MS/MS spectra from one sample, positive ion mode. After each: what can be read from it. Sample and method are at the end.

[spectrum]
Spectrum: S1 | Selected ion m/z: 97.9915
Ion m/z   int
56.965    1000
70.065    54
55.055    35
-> Likely inorganic or metal-containing ion. RT = 614 s Collision energy 30.

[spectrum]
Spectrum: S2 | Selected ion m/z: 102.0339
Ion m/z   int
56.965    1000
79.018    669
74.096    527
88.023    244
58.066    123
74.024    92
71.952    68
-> Not annotated. RT = 613 s Collision energy 30.

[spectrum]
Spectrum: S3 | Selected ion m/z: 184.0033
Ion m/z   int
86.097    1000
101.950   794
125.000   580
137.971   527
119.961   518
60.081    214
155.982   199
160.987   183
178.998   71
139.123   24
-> No confident match or formula. The spectrum may be mixed. RT = 632 s Collision energy 30.

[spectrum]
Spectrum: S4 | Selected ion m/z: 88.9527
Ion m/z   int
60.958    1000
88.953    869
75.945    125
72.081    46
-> Likely inorganic or metal-containing ion. RT = 614 s Collision energy 30.

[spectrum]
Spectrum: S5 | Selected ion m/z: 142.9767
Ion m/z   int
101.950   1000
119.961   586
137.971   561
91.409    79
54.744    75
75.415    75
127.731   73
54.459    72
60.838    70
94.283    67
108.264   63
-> Likely inorganic or metal-containing ion. RT = 639 s Collision energy 30.

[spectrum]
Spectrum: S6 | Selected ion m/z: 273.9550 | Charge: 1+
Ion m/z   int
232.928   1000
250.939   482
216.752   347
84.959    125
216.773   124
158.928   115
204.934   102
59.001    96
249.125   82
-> Likely inorganic or metal-containing ion. RT = 612 s Collision energy 30.

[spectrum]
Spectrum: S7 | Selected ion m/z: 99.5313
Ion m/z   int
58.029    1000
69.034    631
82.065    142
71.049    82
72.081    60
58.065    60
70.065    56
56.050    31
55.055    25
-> Unassigned. RT = 623 s Collision energy 30.

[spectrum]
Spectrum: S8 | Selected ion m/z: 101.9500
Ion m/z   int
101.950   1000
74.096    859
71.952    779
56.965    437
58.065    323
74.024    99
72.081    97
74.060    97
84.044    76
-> Unassigned. The spectrum may be mixed. RT = 649 s Collision energy 30.

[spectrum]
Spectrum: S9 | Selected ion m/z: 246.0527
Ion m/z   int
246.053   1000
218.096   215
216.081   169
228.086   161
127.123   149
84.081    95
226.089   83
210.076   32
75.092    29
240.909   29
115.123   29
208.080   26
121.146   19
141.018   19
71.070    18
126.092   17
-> Mass differences fit HCl to 210.076. By mass alone: 141.018 C6H5O4+, 126.092 C7H12NO+, 84.081 C5H10N+. Commonly read as 84.081 (lysine or pipecolate immonium), though other structures fit. RT = 646 s Collision energy 30.

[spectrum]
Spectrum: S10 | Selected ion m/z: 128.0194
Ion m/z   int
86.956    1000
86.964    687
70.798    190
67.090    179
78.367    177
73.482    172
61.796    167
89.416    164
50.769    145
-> Likely inorganic or metal-containing ion. A better scan would help confirm this. RT = 631 s Collision energy 30.

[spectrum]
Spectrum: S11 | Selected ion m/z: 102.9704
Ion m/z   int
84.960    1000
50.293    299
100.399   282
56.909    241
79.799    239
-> Likely inorganic or metal-containing ion. A better scan would help confirm this. RT = 624 s Collision energy 30.

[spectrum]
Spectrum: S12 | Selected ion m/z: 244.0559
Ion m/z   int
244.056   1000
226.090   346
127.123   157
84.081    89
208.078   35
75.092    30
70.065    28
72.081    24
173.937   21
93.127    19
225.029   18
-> No confident match or formula. RT = 643 s Collision energy 30.

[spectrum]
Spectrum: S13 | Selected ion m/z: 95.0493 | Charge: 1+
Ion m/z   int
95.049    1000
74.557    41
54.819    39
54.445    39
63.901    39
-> Composition C6H7O+; not identified further. A better scan would help confirm this. RT = 639 s Collision energy 30.

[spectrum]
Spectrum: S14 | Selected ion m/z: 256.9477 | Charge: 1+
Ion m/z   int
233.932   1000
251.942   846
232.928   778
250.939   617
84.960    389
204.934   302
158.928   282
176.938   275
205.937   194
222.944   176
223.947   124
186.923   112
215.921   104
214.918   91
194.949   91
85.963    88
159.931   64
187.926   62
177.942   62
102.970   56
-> Likely inorganic or metal-containing ion. RT = 614 s Collision energy 30.

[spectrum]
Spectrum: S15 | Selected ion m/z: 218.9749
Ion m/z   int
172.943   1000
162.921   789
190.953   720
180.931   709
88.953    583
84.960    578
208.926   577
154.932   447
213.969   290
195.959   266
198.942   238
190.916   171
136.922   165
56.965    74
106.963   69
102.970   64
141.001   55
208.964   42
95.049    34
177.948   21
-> Likely inorganic or metal-containing ion. RT = 612 s Collision energy 30.

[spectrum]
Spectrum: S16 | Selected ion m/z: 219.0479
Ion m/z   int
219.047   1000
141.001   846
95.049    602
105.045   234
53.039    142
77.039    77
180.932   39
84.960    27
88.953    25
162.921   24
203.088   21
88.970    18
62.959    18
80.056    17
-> [M+H]+ of C12H10O2S, probably Diphenylsulfone, O=S(=O)(c1ccccc1)c1ccccc1. Class: Benzene and substituted derivatives. RT = 647 s Collision energy 30.
Fragment ions: m/z 53.039 C4H5+; m/z 77.039 C6H5+ phenyl; m/z 95.049 C6H7O+; m/z 141.001 C6H5O2S+ (*S(=O)(=O)c1ccccc1); m/z 219.047 C12H11O2S+ (precursor)
Possible structures for C12H10O2S [M+H]+ (probability): Diphenylsulfone, O=S(=O)(c1ccccc1)c1ccccc1 (0.90); none of these (0.10)

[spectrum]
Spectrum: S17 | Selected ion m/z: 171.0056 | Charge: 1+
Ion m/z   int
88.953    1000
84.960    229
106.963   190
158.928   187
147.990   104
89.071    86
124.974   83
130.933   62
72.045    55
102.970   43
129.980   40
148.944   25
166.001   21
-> Likely inorganic or metal-containing ion. RT = 614 s Collision energy 30.

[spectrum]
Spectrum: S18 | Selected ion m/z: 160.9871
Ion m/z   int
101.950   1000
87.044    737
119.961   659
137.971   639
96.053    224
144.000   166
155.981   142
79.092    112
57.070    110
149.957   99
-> Not annotated. RT = 641 s Collision energy 30.

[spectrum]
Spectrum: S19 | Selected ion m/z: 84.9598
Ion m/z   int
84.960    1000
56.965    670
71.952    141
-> Likely inorganic or metal-containing ion. RT = 633 s Collision energy 30.

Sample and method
Organism or sample type: Arabidopsis thaliana
Mass spectrometer: Thermo Q Exactive HF hybrid Orbitrap
Sample: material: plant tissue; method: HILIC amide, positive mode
Dataset: Arabidopsis Nit1 knockout metabolomics
Accession: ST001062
